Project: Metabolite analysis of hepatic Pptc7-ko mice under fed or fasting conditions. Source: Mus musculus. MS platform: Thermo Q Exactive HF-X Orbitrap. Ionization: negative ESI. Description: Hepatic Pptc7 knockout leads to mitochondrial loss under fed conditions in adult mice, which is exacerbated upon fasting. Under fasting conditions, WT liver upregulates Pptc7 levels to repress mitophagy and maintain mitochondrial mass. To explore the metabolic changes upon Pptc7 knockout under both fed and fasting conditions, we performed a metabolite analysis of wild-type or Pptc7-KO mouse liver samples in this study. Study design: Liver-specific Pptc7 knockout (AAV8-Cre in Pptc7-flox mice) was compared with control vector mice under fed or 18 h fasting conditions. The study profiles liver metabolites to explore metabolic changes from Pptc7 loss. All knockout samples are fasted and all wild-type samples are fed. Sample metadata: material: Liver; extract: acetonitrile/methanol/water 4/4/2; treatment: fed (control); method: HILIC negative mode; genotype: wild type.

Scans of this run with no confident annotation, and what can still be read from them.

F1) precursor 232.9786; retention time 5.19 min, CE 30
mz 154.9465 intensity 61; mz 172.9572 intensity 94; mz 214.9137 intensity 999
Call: Reads as inorganic or metal-containing ion. The spectrum may be mixed.

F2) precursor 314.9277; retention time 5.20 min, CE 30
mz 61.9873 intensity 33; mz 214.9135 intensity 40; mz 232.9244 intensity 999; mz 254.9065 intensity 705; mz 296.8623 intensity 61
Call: Reads as inorganic or metal-containing ion.

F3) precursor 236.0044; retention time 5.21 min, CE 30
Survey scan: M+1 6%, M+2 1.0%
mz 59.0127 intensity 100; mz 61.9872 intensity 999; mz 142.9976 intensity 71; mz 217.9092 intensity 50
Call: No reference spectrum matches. Candidate ion formulas, none certain: C6H6NO9- 0.66; C7H10NO4S2- 0.33.

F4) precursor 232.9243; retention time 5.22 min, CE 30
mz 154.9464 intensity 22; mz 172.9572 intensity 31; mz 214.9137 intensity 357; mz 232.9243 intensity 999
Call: Reads as inorganic or metal-containing ion.

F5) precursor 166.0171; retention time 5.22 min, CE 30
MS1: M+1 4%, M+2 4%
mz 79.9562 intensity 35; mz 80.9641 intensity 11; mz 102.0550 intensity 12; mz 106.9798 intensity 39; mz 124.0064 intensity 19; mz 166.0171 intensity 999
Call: [M-H]- of C4H9NO4S, probably N-Acetyltaurine, CC(=O)NCCS(=O)(=O)O. Likely class: Organic sulfonic acids and derivatives.
Ranked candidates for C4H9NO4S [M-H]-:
N-Acetyltaurine, CC(=O)NCCS(=O)(=O)O 75%
something else 25%

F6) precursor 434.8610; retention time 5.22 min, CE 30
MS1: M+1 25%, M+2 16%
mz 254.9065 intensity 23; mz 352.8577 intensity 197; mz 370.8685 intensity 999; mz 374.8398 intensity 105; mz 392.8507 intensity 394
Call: Reads as inorganic or metal-containing ion.

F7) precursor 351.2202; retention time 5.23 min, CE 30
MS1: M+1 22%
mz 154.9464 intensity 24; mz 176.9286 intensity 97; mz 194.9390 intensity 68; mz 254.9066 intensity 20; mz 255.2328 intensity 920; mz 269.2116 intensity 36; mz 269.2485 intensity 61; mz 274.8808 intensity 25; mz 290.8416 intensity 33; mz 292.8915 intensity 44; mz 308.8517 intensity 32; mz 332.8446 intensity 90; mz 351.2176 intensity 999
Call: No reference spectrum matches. Candidate ion formulas, none certain: C17H35O5S- 0.22.

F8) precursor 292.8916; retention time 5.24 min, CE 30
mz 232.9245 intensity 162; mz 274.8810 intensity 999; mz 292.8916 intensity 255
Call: Reads as inorganic or metal-containing ion. This scan alone may not settle the call.

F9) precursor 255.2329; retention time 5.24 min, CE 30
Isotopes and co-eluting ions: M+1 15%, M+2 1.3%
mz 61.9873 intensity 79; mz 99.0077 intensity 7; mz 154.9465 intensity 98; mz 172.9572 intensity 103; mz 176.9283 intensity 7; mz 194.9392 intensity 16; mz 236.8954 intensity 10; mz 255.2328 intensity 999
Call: Ion formula probably C16H31O2-. Possibly formed in the source.

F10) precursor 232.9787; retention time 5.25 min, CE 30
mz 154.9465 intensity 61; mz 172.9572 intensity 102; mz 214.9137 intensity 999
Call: Reads as inorganic or metal-containing ion. The spectrum may be mixed.

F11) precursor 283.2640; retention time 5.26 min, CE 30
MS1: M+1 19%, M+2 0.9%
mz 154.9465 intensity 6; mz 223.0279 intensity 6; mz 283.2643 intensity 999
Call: Ion formula probably C18H35O2-.

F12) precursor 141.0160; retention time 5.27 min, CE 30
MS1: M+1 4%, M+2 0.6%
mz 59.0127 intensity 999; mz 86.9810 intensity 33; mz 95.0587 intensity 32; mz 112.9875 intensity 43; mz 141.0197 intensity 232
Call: Ion formula probably C4H6NaO4-. This ion alone may not settle the call.

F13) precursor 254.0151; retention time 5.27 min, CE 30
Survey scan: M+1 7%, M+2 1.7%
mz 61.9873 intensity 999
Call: Ion formula probably C6H8NO10-.

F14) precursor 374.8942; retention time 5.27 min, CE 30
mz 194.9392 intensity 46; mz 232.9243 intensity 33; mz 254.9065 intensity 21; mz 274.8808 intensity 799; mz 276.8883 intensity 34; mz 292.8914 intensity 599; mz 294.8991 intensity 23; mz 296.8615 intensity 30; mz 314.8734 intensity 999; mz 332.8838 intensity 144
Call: Reads as inorganic or metal-containing ion.

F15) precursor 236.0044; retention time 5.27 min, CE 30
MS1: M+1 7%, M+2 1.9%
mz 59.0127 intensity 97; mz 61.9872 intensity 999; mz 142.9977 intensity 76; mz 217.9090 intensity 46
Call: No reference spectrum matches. Candidate ion formulas, none certain: C6H6NO9- 0.60; C7H10NO4S2- 0.39.
